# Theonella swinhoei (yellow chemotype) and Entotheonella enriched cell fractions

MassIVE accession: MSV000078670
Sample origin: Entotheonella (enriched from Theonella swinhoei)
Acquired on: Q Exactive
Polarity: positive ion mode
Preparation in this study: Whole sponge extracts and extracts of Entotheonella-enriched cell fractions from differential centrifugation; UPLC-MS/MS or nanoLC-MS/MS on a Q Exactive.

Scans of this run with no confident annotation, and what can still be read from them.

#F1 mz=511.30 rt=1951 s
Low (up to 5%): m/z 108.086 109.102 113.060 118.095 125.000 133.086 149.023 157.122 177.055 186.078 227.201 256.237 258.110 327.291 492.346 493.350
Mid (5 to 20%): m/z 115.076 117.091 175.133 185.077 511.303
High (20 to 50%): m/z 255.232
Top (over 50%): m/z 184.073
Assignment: Small ions: 117.091 C6H13O2+, 115.076 C6H11O2+.

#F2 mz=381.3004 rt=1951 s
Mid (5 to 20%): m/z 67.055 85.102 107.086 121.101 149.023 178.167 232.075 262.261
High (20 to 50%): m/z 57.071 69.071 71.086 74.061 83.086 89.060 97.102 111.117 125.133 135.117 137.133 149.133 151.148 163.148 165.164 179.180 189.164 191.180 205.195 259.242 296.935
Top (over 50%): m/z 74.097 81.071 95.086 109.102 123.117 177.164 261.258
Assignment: Small ions: 165.164 C12H21+, 151.148 C11H19+, 149.133 C11H17+, 137.133 C10H17+, 135.117 C10H15+, 125.133 C9H17+, 123.117 C9H15+, 121.101 C9H13+, 111.117 C8H15+, 109.102 C8H13+, 107.086 C8H11+, 97.102 C7H13+, 95.086 C7H11+, 89.060 C4H9O2+, 85.102 C6H13+, 83.086 C6H11+, 81.071 C6H9+, 74.097 C4H12N+, 74.061 C3H8NO+, 71.086 C5H11+, 69.071 C5H9+, 67.055 C5H7+. Possible markers: 89.060 (polyethylene glycol unit).

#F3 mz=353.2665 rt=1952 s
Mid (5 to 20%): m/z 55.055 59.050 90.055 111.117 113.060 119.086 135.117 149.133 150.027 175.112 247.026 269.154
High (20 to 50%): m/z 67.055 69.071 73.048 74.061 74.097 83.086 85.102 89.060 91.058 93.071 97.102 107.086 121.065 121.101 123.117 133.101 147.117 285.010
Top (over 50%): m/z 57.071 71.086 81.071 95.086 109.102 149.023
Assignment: Small ions: 149.133 C11H17+, 147.117 C11H15+, 123.117 C9H15+, 121.101 C9H13+, 121.065 C8H9O+, 119.086 C9H11+, 113.060 C6H9O2+, 111.117 C8H15+, 109.102 C8H13+, 107.086 C8H11+, 97.102 C7H13+, 95.086 C7H11+, 93.071 C7H9+, 90.055 C3H8NO2+, 89.060 C4H9O2+, 85.102 C6H13+, 83.086 C6H11+, 81.071 C6H9+, 74.097 C4H12N+, 74.061 C3H8NO+, 71.086 C5H11+, 69.071 C5H9+, 67.055 C5H7+, 55.055 C4H7+. Possible markers: 89.060 (polyethylene glycol unit).

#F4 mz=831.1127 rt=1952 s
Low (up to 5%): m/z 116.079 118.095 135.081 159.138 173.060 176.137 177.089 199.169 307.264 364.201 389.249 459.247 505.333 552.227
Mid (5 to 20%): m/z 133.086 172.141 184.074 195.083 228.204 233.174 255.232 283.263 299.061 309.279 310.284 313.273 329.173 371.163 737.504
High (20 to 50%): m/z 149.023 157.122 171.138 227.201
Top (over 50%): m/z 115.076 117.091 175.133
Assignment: Small ions: 117.091 C6H13O2+, 115.076 C6H11O2+.

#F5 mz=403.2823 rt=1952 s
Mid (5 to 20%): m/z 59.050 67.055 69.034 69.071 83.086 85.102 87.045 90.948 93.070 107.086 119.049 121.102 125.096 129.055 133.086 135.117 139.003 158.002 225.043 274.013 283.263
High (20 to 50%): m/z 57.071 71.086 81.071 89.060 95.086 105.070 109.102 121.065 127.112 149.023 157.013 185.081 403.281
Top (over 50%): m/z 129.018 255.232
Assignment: Small ions: 135.117 C10H15+, 129.055 C6H9O3+, 127.112 C8H15O+, 125.096 C8H13O+, 121.102 C9H13+, 121.065 C8H9O+, 109.102 C8H13+, 107.086 C8H11+, 105.070 C8H9+, 95.086 C7H11+, 93.070 C7H9+, 89.060 C4H9O2+, 87.045 C4H7O2+, 85.102 C6H13+, 83.086 C6H11+, 81.071 C6H9+, 71.086 C5H11+, 69.071 C5H9+, 69.034 C4H5O+, 67.055 C5H7+, 59.050 C3H7O+. Possible markers: 89.060 (polyethylene glycol unit).

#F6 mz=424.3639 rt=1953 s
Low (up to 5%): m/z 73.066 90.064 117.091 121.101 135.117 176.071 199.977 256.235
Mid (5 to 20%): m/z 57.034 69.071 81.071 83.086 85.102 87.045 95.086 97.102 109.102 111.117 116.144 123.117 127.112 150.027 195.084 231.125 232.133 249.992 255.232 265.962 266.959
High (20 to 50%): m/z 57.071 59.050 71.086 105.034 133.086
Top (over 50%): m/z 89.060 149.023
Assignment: Small ions: 127.112 C8H15O+, 123.117 C9H15+, 116.144 C7H18N+, 111.117 C8H15+, 109.102 C8H13+, 97.102 C7H13+, 95.086 C7H11+, 89.060 C4H9O2+, 87.045 C4H7O2+, 85.102 C6H13+, 83.086 C6H11+, 81.071 C6H9+, 71.086 C5H11+, 69.071 C5H9+, 59.050 C3H7O+. Possible markers: 89.060 (polyethylene glycol unit).

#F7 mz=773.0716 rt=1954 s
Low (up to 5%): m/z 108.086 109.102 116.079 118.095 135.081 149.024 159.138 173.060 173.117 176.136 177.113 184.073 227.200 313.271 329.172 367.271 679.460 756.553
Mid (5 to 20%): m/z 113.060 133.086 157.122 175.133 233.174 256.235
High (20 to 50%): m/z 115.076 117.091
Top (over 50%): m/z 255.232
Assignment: Small ions: 117.091 C6H13O2+, 115.076 C6H11O2+, 113.060 C6H9O2+.

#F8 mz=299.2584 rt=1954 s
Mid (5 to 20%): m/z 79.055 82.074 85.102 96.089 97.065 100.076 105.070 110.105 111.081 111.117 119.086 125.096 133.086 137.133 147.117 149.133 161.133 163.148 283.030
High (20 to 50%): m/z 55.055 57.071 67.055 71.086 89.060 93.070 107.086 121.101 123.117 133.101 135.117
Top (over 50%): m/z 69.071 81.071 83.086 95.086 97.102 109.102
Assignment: Small ions: 137.133 C10H17+, 125.096 C8H13O+, 123.117 C9H15+, 111.117 C8H15+, 111.081 C7H11O+, 109.102 C8H13+, 97.102 C7H13+, 97.065 C6H9O+, 95.086 C7H11+, 93.070 C7H9+, 89.060 C4H9O2+, 85.102 C6H13+, 83.086 C6H11+, 81.071 C6H9+, 79.055 C6H7+, 71.086 C5H11+, 69.071 C5H9+, 67.055 C5H7+. Possible markers: 89.060 (polyethylene glycol unit).

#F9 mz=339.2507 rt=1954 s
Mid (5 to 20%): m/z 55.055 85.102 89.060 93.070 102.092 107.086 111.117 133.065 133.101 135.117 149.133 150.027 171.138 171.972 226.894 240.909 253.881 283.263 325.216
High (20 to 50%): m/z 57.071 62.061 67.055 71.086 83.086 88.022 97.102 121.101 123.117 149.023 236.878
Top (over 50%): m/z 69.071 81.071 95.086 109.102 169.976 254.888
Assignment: Small ions: 135.117 C10H15+, 123.117 C9H15+, 121.101 C9H13+, 111.117 C8H15+, 109.102 C8H13+, 107.086 C8H11+, 102.092 C5H12NO+, 97.102 C7H13+, 95.086 C7H11+, 93.070 C7H9+, 89.060 C4H9O2+, 85.102 C6H13+, 83.086 C6H11+, 81.071 C6H9+, 71.086 C5H11+, 69.071 C5H9+, 67.055 C5H7+, 62.061 C2H8NO+. Possible markers: 89.060 (polyethylene glycol unit).

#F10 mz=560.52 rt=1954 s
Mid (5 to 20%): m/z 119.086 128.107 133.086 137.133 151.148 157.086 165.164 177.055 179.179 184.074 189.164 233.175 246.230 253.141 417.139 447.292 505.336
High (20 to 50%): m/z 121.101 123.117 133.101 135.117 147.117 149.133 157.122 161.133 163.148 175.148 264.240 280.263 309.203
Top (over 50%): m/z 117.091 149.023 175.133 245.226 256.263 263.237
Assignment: Small ions: 161.133 C12H17+, 157.086 C8H13O3+, 149.133 C11H17+, 137.133 C10H17+, 135.117 C10H15+, 123.117 C9H15+, 121.101 C9H13+, 119.086 C9H11+, 117.091 C6H13O2+.

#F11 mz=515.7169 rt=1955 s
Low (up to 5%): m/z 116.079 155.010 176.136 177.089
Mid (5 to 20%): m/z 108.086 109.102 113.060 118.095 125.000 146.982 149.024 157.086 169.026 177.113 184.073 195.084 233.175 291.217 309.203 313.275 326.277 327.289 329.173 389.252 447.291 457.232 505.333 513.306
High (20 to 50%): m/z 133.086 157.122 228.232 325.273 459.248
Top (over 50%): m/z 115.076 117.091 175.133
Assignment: Small ions: 117.091 C6H13O2+, 115.076 C6H11O2+, 113.060 C6H9O2+, 109.102 C8H13+.

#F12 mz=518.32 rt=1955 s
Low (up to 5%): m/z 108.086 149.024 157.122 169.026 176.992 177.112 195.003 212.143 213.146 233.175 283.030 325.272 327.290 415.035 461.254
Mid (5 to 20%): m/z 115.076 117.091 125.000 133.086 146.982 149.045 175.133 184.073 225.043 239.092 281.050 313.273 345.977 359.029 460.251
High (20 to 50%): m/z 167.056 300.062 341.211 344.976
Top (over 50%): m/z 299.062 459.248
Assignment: Small ions: 149.045 C5H9O5+, 117.091 C6H13O2+, 115.076 C6H11O2+.

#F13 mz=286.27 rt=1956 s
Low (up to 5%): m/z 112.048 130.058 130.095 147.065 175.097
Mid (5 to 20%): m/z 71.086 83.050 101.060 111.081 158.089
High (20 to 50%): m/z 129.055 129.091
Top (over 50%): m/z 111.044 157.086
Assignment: Small ions: 83.050 C5H7O+, 71.086 C5H11+.

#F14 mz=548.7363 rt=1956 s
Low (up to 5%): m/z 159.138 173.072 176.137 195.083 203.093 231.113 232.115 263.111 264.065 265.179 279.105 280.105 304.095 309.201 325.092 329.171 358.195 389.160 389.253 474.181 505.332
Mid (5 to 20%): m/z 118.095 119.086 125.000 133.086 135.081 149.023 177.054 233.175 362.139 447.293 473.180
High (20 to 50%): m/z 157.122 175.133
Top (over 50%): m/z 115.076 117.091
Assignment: Small ions: 135.081 C9H11O+, 119.086 C9H11+, 117.091 C6H13O2+, 115.076 C6H11O2+.

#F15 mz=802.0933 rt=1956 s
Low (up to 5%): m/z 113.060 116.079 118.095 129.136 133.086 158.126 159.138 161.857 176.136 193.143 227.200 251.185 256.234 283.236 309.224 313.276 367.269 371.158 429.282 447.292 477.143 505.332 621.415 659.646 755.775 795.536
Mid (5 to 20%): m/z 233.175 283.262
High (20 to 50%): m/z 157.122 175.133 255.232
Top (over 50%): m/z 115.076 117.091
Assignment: Small ions: 117.091 C6H13O2+, 115.076 C6H11O2+.

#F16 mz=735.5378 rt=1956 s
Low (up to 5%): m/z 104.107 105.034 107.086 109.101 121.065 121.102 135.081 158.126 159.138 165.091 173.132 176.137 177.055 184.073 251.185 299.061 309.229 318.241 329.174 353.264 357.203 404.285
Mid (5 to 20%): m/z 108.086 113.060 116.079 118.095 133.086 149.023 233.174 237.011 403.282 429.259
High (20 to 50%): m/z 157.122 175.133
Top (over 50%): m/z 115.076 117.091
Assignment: Small ions: 117.091 C6H13O2+, 115.076 C6H11O2+, 113.060 C6H9O2+.
